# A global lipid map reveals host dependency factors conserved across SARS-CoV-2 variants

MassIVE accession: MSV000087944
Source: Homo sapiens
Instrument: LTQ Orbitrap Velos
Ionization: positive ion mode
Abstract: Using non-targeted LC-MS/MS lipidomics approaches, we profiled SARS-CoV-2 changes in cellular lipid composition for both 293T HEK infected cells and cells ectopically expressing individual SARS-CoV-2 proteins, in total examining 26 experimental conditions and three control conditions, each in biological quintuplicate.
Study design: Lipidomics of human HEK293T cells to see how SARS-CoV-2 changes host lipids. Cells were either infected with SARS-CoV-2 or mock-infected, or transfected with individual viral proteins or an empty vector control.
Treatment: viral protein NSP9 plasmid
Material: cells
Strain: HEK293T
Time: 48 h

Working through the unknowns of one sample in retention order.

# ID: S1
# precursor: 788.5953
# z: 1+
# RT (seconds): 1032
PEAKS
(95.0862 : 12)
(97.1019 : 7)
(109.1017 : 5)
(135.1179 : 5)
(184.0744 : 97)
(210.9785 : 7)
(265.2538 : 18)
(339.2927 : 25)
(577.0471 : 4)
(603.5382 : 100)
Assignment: Low-mass fragments fit 97.1019 C7H13+, 95.0862 C7H11+.

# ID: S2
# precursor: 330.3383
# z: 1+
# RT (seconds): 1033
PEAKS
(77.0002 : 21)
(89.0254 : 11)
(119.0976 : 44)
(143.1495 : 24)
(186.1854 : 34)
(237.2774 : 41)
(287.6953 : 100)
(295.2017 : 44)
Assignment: Ion formula C20H44NO2+; adduct and structure open. Much of the strong signal is not assigned to this ion.

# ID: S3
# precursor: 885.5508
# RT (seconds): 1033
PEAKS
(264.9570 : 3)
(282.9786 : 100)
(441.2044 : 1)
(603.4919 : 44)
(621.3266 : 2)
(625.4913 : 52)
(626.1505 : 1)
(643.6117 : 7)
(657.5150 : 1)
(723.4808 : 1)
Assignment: C45H83NaO13P+; most likely C45H83O13P as [M+Na]+. No structure assigned. This scan alone may not settle the call. (p = 0.76)

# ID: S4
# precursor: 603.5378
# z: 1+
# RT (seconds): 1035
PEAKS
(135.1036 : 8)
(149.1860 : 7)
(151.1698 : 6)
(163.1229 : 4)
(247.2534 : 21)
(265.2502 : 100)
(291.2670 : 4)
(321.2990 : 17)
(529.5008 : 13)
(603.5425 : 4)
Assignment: Ion formula probably C39H71O4+. This scan alone may not settle the call.

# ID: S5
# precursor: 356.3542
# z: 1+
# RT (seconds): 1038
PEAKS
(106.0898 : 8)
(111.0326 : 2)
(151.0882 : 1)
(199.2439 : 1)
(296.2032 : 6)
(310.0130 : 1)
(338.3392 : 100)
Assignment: Ion formula C22H46NO2+; adduct and structure open.

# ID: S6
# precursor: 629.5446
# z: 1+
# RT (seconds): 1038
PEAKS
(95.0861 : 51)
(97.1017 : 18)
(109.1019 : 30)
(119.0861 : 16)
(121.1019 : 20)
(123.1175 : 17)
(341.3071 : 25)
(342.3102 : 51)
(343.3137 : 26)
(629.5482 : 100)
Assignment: Low-mass fragments fit 123.1175 C9H15+, 121.1019 C9H13+, 119.0861 C9H11+, 109.1019 C8H13+, 97.1017 C7H13+, 95.0861 C7H11+.

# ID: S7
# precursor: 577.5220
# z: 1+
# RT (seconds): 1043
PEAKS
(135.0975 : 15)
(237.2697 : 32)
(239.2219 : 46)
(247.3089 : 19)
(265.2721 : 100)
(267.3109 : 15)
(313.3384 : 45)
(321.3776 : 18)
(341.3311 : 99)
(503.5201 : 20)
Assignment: Ion formula C37H69O4+; adduct and structure open. This scan alone may not settle the call. Much of the strong signal is not assigned to this ion.

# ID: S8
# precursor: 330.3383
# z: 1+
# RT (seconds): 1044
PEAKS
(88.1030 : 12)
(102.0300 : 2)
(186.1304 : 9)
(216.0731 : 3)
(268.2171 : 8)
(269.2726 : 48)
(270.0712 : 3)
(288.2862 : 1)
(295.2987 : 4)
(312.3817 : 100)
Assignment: Ion formula probably C20H44NO2+. Much of the strong signal is not assigned to this ion.

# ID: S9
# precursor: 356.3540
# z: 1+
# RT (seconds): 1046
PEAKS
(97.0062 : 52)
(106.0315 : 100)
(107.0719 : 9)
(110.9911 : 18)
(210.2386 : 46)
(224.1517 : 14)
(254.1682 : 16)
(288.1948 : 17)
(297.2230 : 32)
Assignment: Ion formula C22H46NO2+; adduct and structure open.

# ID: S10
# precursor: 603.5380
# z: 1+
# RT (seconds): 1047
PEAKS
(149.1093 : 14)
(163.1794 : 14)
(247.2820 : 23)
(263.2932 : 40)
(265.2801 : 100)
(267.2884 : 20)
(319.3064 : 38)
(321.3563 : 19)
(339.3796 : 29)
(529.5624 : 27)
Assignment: Ion formula probably C39H71O4+. Much of the strong signal is not assigned to this ion.

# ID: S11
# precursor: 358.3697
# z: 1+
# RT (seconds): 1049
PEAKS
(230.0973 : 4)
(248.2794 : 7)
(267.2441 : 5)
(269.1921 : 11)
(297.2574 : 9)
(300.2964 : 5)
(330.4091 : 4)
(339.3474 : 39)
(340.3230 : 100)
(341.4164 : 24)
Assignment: Ion formula probably C22H48NO2+. Much of the strong signal is not assigned to this ion.

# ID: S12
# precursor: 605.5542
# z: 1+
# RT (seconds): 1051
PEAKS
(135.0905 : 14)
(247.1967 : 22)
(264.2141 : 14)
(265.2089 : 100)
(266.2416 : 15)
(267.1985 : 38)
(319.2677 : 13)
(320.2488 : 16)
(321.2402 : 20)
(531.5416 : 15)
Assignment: Ion formula C39H73O4+; adduct and structure open. This scan alone may not settle the call. Much of the strong signal is not assigned to this ion.

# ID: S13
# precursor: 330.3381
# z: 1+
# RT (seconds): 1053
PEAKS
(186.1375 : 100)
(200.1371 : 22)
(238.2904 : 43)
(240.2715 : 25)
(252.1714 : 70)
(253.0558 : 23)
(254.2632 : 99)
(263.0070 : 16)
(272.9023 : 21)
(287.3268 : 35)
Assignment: Ion formula C20H44NO2+; adduct and structure open. Much of the strong signal is not assigned to this ion.

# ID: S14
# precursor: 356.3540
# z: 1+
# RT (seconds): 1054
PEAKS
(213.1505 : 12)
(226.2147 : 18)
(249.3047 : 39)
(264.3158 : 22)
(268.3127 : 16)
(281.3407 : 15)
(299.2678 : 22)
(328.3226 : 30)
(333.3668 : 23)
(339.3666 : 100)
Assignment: Ion formula C22H46NO2+; adduct and structure open.

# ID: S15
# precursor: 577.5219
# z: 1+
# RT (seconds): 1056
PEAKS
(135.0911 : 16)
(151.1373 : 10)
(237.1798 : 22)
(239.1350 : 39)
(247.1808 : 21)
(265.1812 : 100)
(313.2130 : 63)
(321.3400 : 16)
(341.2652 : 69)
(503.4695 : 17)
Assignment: Ion formula C37H69O4+; adduct and structure open. This scan alone may not settle the call. Much of the strong signal is not assigned to this ion.
